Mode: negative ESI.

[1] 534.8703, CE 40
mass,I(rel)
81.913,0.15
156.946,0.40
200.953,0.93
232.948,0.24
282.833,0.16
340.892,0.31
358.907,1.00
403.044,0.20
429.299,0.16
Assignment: Reads as inorganic or metal-containing ion. (p = 0.80). Observed at 13.1 min.

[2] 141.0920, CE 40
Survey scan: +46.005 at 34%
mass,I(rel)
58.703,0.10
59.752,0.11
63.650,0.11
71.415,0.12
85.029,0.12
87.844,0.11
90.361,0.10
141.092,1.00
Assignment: Composition C8H13O2-; not identified further. May be an in-source fragment. Observed at 13.1 min.

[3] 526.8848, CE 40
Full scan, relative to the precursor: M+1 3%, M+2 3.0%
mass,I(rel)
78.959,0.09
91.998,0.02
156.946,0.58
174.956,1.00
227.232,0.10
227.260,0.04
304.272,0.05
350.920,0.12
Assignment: Reads as inorganic or metal-containing ion. (p = 0.80). Observed at 13.1 min.

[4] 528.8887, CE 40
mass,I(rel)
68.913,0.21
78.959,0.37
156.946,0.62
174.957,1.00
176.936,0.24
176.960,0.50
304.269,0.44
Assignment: Reads as inorganic or metal-containing ion. (p = 0.80). Observed at 13.0 min.

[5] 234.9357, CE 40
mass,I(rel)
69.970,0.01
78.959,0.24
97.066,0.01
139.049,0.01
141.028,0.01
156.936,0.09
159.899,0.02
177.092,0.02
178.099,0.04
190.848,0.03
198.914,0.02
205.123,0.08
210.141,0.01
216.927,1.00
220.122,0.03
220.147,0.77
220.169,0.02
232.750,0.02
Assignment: Reads as inorganic or metal-containing ion. (p = 0.80) The spectrum may be mixed. Observed at 13.0 min.

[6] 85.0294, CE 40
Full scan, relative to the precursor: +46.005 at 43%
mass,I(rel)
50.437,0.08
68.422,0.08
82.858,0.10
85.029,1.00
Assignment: Composition C4H5O2-; not identified further. A better scan would help confirm this. Observed at 13.1 min.

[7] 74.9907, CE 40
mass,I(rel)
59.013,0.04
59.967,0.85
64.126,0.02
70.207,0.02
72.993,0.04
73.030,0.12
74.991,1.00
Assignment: C2H3OS-; most likely C2H4OS as [M-H]-. No structure assigned. (p = 0.88) The spectrum may be mixed. Observed at 13.0 min.
Chance of each structure for C2H4OS [M-H]-: Thioacetic acid, CC(=O)S 0.43; none of these 0.57

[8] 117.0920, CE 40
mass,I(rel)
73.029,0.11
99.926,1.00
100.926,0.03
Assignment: Ion formula probably C6H13O2-. The spectrum may be mixed. Observed at 13.0 min.

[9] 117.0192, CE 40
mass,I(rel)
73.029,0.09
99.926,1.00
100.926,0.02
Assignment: Composition C4H5O4-; not identified further. The spectrum may be mixed. Observed at 13.0 min.

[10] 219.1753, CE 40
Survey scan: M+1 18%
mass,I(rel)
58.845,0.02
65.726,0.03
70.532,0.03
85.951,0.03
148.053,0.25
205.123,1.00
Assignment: Ion formula probably C15H23O-. A better scan would help confirm this. Some main peaks are unassigned, so the spectrum may be mixed. Observed at 13.1 min.

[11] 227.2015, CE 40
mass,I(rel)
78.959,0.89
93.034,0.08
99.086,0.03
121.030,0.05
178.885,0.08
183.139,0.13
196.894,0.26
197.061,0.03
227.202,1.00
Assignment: Ion formula probably C14H27O2-. Observed at 13.1 min.

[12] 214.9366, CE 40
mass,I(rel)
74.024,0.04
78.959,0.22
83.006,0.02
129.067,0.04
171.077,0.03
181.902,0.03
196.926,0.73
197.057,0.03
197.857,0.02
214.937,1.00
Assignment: Reads as inorganic or metal-containing ion. (p = 0.80). Observed at 13.1 min.

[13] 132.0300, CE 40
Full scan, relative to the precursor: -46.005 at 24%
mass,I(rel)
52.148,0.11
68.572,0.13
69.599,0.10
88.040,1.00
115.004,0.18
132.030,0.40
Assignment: Composition C4H6NO4-; not identified further. Likely class: Carboxylic acids and derivatives. (p = 1.00). Observed at 13.1 min.
Peaks: 132.030: C4H6NO4- (precursor); 115.004: C4H3O4-; 88.040: C3H6NO2-

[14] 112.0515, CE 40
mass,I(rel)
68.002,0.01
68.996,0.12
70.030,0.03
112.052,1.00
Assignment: Composition C4H6N3O-; not identified further. Observed at 13.0 min.

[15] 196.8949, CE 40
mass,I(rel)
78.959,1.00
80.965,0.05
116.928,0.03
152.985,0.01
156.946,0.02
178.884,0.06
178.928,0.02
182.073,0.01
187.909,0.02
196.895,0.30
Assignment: Reads as inorganic or metal-containing ion. (p = 0.80) The spectrum may be mixed. Observed at 13.0 min.

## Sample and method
Acquired on: Thermo Q Exactive HF-X Orbitrap
Study design: Untargeted metabolomics of mouse cortex and hippocampus compares normal daily sleep, rebound sleep after gentle sleep deprivation, and sickness sleep after LPS injection. All samples were collected at the same time of day to remove circadian effects.
Sample: run type: pooled QC; method: data-dependent MS/MS, negative mode; chromatography: HILIC; SeQuant ZIC- pHILIC (150 x 2.1mm,5um); material: Brain
Data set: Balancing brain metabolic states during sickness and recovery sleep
